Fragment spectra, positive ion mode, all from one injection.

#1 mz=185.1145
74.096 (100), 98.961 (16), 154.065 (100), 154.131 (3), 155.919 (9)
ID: Tentative composition C8H18NaO3+. This ion alone may not settle the call. Much of the strong signal is not assigned to this ion. tR 5.3 min.

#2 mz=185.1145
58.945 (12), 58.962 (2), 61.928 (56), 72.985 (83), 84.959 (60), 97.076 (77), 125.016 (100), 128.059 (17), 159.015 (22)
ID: Reads as inorganic or metal-containing ion. This scan alone may not settle the call. Estimated probability 0.78. tR 5.3 min.

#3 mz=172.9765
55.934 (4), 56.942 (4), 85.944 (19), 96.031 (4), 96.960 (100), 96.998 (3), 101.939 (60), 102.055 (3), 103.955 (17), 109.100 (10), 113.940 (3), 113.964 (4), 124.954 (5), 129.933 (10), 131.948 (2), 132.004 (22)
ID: Reads as inorganic or metal-containing ion. Estimated probability 0.80. tR 5.4 min.

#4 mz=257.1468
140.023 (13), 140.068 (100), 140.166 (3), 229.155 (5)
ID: Composition C10H22N2NaO4+; not identified further. This scan alone may not settle the call. Estimated probability 0.96. tR 5.3 min.

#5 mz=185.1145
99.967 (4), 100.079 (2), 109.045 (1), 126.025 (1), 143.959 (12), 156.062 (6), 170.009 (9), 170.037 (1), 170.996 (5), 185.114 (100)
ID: Reads as inorganic or metal-containing ion. This scan alone may not settle the call. Estimated probability 0.78. tR 5.3 min.

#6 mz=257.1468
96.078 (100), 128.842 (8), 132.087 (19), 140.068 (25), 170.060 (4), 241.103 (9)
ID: Tentative composition C10H22N2NaO4+. Estimated probability 0.81. tR 5.5 min.

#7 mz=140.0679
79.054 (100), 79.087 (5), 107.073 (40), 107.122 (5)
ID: Tentative composition C5H11NNaO2+. This scan alone may not settle the call. Much of the strong signal is not assigned to this ion. tR 5.4 min.

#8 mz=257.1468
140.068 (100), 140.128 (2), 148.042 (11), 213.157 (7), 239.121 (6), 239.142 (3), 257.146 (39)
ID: Composition C10H22N2NaO4+; not identified further. This scan alone may not settle the call. Estimated probability 0.96. tR 5.2 min.

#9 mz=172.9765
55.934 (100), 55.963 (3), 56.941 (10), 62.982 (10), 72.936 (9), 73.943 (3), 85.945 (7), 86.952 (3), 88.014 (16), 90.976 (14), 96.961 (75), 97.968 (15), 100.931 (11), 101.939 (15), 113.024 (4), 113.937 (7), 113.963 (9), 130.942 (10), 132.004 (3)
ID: Reads as inorganic or metal-containing ion. Estimated probability 0.80. tR 5.4 min.

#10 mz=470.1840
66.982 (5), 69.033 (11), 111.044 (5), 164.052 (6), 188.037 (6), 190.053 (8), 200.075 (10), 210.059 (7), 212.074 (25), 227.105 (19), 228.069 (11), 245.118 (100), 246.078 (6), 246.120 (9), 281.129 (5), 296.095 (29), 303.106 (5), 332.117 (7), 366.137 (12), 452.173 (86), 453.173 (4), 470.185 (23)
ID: Mass differences fit H2O to 452.173. Low-mass fragments fit 111.044 C6H7O2+, 69.033 C4H5O+. tR 5.5 min.

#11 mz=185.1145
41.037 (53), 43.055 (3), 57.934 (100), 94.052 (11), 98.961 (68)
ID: Reads as inorganic or metal-containing ion. This scan alone may not settle the call. Estimated probability 0.78. tR 5.4 min.

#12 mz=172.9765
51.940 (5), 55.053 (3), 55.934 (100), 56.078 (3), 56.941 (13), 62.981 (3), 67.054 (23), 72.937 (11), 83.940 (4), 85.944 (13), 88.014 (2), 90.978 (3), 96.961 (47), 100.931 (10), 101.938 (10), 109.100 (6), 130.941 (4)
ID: Reads as inorganic or metal-containing ion. Estimated probability 0.80. tR 5.2 min.

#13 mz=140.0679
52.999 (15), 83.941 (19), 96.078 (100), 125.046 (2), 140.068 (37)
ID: Assigned ions: 96.078 C4H11NNa+, 52.999 CH2NaO+. Likely formula C5H11NO2 ([M+Na]+, ion C5H11NNaO2+). Estimated probability 0.77. tR 5.4 min.
Ranked candidates for C5H11NO2 [M+Na]+: 27% VALINE, CC(C)C(N)C(=O)O | 4% Amyl nitrite, CC(C)CCON=O | 69% other

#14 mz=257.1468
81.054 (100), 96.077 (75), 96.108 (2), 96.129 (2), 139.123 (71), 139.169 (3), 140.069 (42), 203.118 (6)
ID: Tentative composition C10H22N2NaO4+. This scan alone may not settle the call. Estimated probability 0.75. tR 5.4 min.

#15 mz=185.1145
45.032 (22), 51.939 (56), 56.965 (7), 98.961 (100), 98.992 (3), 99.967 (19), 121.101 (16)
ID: Reads as inorganic or metal-containing ion. This scan alone may not settle the call. Estimated probability 0.78. tR 5.2 min.

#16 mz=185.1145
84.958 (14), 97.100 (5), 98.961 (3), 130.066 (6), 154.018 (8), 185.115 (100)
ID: Reads as inorganic or metal-containing ion. This scan alone may not settle the call. Estimated probability 0.78. tR 5.3 min.

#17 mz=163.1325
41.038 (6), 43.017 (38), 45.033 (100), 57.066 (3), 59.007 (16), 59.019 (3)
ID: Likely formula C8H18O3 ([M+H]+, ion C8H19O3+). This scan alone may not settle the call. Estimated probability 0.89. tR 5.3 min.

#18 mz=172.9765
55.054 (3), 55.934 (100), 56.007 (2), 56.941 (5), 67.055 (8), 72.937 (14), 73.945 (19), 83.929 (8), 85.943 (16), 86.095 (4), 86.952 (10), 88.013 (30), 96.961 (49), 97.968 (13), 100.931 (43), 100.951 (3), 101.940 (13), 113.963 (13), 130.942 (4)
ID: Reads as inorganic or metal-containing ion. Estimated probability 0.80. tR 5.3 min.

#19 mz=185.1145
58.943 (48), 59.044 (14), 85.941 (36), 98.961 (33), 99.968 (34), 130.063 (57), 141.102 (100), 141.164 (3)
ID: Reads as inorganic or metal-containing ion. This scan alone may not settle the call. Estimated probability 0.78. tR 5.3 min.

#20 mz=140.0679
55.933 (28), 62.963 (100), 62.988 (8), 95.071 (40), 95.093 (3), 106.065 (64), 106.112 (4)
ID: Tentative composition C5H11NNaO2+. This scan alone may not settle the call. Much of the strong signal is not assigned to this ion. tR 5.3 min.

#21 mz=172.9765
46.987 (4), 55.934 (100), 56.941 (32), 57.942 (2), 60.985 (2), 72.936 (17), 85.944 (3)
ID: Reads as inorganic or metal-containing ion. Estimated probability 0.80. tR 5.4 min.

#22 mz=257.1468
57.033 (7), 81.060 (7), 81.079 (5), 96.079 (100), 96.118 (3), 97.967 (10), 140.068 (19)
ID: Fragments: 140.068 C5H11NNaO2+, 96.079 C4H11NNa+, 57.033 C3H5O+. Tentative composition C10H22N2NaO4+. Estimated probability 0.77. tR 5.4 min.

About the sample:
Organism or sample type: Aspergillus section Flavi
Acquired on: Agilent Quadrupole Time-of-Flight LC/MS
Study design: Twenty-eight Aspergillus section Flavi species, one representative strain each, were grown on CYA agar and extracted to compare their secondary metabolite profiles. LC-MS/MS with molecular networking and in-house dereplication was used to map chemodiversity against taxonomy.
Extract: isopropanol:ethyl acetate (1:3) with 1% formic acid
Medium: Czapek yeast agar (CYA)
Material: agar culture plugs
Time: 7 days
Data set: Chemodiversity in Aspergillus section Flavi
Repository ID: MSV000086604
